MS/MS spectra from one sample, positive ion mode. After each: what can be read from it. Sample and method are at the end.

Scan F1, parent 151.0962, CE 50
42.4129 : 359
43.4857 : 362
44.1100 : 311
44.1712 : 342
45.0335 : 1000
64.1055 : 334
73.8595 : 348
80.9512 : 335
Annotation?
Ion formula C6H15O4+; adduct and structure open. Much of the strong signal is not assigned to this ion. Retention time: 7.5 min.

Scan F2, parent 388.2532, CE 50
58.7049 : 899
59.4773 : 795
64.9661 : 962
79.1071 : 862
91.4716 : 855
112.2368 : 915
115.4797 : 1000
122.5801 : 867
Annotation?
Ion formula probably C16H38NO9+. This scan alone may not settle the call. Much of the strong signal is not assigned to this ion. The spectrum may be mixed. Retention time: 7.5 min.

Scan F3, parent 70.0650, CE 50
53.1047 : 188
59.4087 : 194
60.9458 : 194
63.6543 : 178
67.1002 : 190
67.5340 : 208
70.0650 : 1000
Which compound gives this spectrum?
Ion formula C4H8N+; adduct and structure open. Another ion of the same compound would help confirm this. Much of the strong signal is not assigned to this ion. Retention time: 7.5 min.

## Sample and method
MS platform: Thermo Orbitrap Exploris 240
Run type: blank
Study: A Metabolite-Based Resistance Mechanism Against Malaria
